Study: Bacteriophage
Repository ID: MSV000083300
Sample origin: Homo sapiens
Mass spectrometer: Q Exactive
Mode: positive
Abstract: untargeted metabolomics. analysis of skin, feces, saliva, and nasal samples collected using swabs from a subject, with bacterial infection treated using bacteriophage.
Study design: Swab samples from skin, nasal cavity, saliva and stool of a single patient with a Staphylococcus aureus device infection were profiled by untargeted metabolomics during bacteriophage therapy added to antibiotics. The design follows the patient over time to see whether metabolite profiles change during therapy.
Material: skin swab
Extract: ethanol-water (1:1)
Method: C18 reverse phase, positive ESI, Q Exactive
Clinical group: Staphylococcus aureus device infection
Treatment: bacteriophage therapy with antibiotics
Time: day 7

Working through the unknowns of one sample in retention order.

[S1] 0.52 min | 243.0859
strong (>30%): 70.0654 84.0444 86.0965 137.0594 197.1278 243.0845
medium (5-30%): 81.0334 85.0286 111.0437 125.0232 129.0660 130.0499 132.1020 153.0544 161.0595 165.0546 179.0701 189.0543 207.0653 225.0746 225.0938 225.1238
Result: Losses from the precursor: H2O to 225.0746, 2 H2O to 207.0653, C5H8O4 to 111.0437, C6H10O5 to 81.0334. Small ions: 153.0544 C8H9O3+, 125.0232 C6H5O3+, 111.0437 C6H7O2+, 85.0286 C4H5O2+, 84.0444 C4H6NO+, 81.0334 C5H5O+, 70.0654 C4H8N+. No confident formula. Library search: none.

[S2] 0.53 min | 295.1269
strong (>30%): 97.0648 [C6H9O+] 139.0501 [C6H7N2O2+] 295.1296 [precursor]
medium (5-30%): 97.0702 99.0443 [C5H7O2+] 120.0807 [C8H10N+] 121.0395 [C6H5N2O+] 139.0751 [C8H11O2+] 181.8430 268.0380 269.7748 277.1224
weak (<5%): 57.0342 [C3H5O+]
Result: Likely formula C14H18N2O5 ([M+H]+, ion C14H19N2O5+). Estimated probability 0.75.

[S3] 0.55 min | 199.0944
strong (>30%): 199.0942 [precursor]
medium (5-30%): 71.0496 [C4H7O+] 93.0698 [C7H9+] 95.0490 [C6H7O+] 97.0649 [C6H9O+] 99.0439 [C5H7O2+] 109.0647 [C7H9O+ (loss of CH7NaO3)] 111.0439 [C6H7O2+ (loss of C2H9NaO2)] 111.0803 [C7H11O+ (loss of CH5NaO3)] 121.0648 [C8H9O+ (loss of H7NaO3)] 135.0804 139.0388 139.0755 [C8H11O2+ (loss of H5NaO2)] 140.0467 153.0548 153.0909 163.0747 181.0489 181.0855
weak (<5%): 74.0967 79.0544 [C6H7+] 138.0918
Result: Ion formula probably C8H16NaO4+. This ion alone may not settle the call. Estimated probability 0.64.

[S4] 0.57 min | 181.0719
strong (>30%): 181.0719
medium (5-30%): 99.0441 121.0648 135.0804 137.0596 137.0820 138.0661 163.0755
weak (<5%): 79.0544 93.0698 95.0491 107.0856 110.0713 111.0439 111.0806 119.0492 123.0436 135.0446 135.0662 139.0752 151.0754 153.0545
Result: Likely formula C7H8N4O2 ([M+H]+, ion C7H9N4O2+).

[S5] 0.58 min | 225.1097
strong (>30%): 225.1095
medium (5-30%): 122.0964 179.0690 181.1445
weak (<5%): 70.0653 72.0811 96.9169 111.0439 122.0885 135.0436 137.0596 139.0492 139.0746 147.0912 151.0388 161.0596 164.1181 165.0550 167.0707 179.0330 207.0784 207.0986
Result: Losses from the precursor: H2O to 207.0986, C2H6O to 179.0690. Small ions: 167.0707 C9H11O3+, 164.1181 C9H14N3+, 147.0912 C9H11N2+, 122.0964 C8H12N+, 72.0811 C4H10N+, 70.0653 C4H8N+. No confident formula. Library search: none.

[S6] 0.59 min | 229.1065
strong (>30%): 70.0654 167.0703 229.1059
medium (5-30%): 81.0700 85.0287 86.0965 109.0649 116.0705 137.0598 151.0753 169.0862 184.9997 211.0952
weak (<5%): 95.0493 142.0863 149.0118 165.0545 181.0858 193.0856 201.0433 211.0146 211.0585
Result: Losses from the precursor: C2H4O2 to 169.0862. Small ions: 169.0862 C9H13O3+, 167.0703 C9H11O3+, 151.0753 C9H11O2+, 137.0598 C8H9O2+, 109.0649 C7H9O+, 86.0965 C5H12N+, 85.0287 C4H5O2+, 81.0700 C6H9+, 70.0654 C4H8N+. No confident formula. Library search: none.

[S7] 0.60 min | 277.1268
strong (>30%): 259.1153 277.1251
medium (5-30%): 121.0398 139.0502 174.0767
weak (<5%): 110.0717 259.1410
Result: Losses from the precursor: H2O to 259.1153. Small ions: 139.0502 C6H7N2O2+. No confident formula. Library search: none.

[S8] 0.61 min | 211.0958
strong (>30%): 167.0702 [C9H11O3+ (loss of C2H4O)] 211.0932
medium (5-30%): 93.0701 [C7H9+] 95.0493 [C6H7O+] 121.0648 [C8H9O+ (loss of C3H6O3)] 123.0440 [C7H7O2+ (loss of C4H8O2)] 137.0598 [C8H9O2+ (loss of C3H6O2)] 149.0597 [C9H9O2+ (loss of C2H6O2)] 181.0857 [C10H13O3+ (loss of CH2O)] 193.0495 193.0856 [C11H13O3+ (loss of H2O)]
weak (<5%): 105.0703 [C8H9+] 151.0397 [C8H7O3+ (loss of C3H8O)] 151.0755 [C9H11O2+ (loss of C2H4O2)] 153.0545 [C8H9O3+ (loss of C3H6O)] 164.9851 165.0546 [C9H9O3+ (loss of C2H6O)] 165.0908 166.0618 179.0340 179.0702 193.1337
Result: Ion formula probably C11H15O4+. This ion alone may not settle the call. Estimated probability 0.52.
